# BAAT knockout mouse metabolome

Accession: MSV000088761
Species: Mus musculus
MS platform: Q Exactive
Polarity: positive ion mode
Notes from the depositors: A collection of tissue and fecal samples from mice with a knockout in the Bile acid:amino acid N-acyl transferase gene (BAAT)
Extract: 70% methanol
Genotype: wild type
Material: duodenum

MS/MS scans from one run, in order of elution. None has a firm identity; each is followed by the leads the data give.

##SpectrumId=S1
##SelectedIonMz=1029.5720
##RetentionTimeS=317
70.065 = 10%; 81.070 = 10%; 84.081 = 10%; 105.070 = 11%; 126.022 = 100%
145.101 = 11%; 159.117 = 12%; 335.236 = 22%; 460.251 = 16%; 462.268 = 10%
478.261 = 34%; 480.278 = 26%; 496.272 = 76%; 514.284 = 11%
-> Fragments with one fitting formula: 159.117 C12H15+, 145.101 C11H13+, 105.070 C8H9+, 84.081 C5H10N+, 81.070 C6H9+, 70.065 C4H8N+. Formula: undetermined. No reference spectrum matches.

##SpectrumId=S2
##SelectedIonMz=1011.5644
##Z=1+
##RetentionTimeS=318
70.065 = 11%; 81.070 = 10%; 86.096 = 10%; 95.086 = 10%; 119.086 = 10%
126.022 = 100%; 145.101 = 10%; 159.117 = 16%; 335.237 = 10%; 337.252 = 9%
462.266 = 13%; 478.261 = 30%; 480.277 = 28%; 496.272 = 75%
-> Fragments with one fitting formula: 159.117 C12H15+, 145.101 C11H13+, 119.086 C9H11+, 95.086 C7H11+, 86.096 C5H12N+, 81.070 C6H9+, 70.065 C4H8N+. Formula: undetermined. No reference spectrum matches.

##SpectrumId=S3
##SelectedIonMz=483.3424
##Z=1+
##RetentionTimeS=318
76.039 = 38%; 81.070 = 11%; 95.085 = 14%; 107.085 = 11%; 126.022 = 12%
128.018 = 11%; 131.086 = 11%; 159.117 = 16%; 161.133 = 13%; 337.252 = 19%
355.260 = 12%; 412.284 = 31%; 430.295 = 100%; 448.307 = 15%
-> Likely glycohyocholic acid, CC(CCC(=O)NCC(=O)O)C1CCC2C3C(O)C(O)C4CC(O)CCC4(C)C3CCC12C or a close isomer (C26H43NO6, [M+NH4]+). Likely class: Steroids and steroid derivatives. Estimated probability 0.80.
Possible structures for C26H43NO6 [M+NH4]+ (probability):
- glycohyocholic acid, CC(CCC(=O)NCC(=O)O)C1CCC2C3C(O)C(O)C4CC(O)CCC4(C)C3CCC12C 0.43
- CC(CCC(=O)NCC(=O)O)C1CCC2C3(O)CCC4CC(O)CCC4(C)C3CC(O)C12C 0.06
- CC(CCC(=O)NCC(=O)O)C1CCC2C3CC(O)C4(O)CC(O)CCC4(C)C3CCC12C 0.05
- not listed 0.46
Annotated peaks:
- 448.307 C26H42NO5+ loss of H2O + NH3
- 430.295 C26H40NO4+ loss of 2 H2O + NH3
- 412.284 C26H38NO3+ loss of H9NO3
- 355.260 C19H35N2O4+
- 337.252 C24H33O+
- 161.133 C12H17+
- 159.117 C12H15+
- 131.086 C10H11+
- 107.085 C8H11+
- 95.085 C7H11+
- 81.070 C6H9+
- 76.039 C2H6NO2+

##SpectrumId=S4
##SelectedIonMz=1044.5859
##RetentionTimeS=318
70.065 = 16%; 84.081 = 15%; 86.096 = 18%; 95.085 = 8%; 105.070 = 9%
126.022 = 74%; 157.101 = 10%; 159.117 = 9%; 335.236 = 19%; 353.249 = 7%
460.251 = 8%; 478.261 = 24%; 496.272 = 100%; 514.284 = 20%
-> Likely formula C26H43NO7S ([2M+NH4]+, ion C52H90N3O14S2+). Likely class: Steroids and steroid derivatives. This ion alone may not settle the call. Estimated probability 0.88.
Annotated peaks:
- 496.272 C26H42NO6S+
- 159.117 C12H15+
- 157.101 C12H13+
- 126.022 C2H8NO3S+
- 105.070 C8H9+
- 95.085 C7H11+
- 86.096 C5H12N+
- 84.081 C5H10N+
- 70.065 C4H8N+

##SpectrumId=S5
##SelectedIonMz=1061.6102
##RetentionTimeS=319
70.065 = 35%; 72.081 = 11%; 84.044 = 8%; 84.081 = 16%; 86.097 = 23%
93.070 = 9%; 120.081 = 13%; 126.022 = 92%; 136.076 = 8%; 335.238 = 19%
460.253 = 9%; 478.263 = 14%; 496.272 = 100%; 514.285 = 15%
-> Fragments with one fitting formula: 136.076 C8H10NO+, 120.081 C8H10N+, 93.070 C7H9+, 86.097 C5H12N+, 84.081 C5H10N+, 84.044 C4H6NO+, 72.081 C4H10N+, 70.065 C4H8N+. Possible markers: 86.097 (leucine or isoleucine immonium), 84.081 (lysine or pipecolate immonium), 70.065 (proline immonium). Formula: undetermined. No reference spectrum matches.

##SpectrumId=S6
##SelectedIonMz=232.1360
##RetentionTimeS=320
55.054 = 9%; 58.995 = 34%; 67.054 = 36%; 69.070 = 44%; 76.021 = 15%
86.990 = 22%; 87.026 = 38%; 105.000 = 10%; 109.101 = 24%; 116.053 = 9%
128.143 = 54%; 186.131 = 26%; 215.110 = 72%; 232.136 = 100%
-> Likely 2-heptyl-1,3-thiazolidine-4-carboxylic acid, CCCCCCCC1NC(C(=O)O)CS1 (C11H21NO2S, [M+H]+). Likely class: Carboxylic acids and derivatives. Estimated probability 0.71.
Possible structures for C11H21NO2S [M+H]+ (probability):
- 2-heptyl-1,3-thiazolidine-4-carboxylic acid, CCCCCCCC1NC(C(=O)O)CS1 0.71
- 2-heptan-3-yl-1,3-thiazolidine-4-carboxylic acid, CCCCC(CC)C1NC(C(=O)O)CS1 0.03
- not listed 0.26
Annotated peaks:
- 232.136 C11H22NO2S+ precursor
- 215.110 C11H19O2S+ loss of NH3
- 186.131 C10H20NS+ loss of CH2O2
- 128.143 C8H18N+
- 116.053 C5H10NS+
- 109.101 C8H13+
- 105.000 C3H5O2S+
- 87.026 C4H7S+
- 86.990 C3H3OS+
- 76.021 C2H6NS+
- 69.070 C5H9+
- 67.054 C5H7+
- 58.995 C2H3S+
- 55.054 C4H7+

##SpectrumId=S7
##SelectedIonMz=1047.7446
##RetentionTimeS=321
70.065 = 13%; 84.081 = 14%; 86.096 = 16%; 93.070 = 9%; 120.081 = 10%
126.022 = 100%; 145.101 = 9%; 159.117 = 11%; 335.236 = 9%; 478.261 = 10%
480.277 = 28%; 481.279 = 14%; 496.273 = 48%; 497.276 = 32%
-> Probably Hex2Cer 47:8;O2, C59H99NO13, as [M+NH4]+. Estimated probability 0.76.
Annotated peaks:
- 497.276 C29H39NO6+•
- 496.273 C32H36N2O3+•
- 480.277 C32H36N2O2+•
- 335.236 C24H31O+
- 159.117 C12H15+
- 145.101 C11H13+
- 120.081 C8H10N+
- 93.070 C7H9+
- 86.096 C5H12N+
- 84.081 C5H10N+
- 70.065 C4H8N+

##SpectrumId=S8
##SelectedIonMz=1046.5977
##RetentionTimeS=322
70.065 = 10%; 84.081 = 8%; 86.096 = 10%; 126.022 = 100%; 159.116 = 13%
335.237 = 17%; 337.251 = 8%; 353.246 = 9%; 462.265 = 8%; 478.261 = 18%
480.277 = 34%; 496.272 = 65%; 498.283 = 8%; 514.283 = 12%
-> Fragments with one fitting formula: 159.116 C12H15+, 86.096 C5H12N+, 84.081 C5H10N+, 70.065 C4H8N+. Formula: undetermined. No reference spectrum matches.
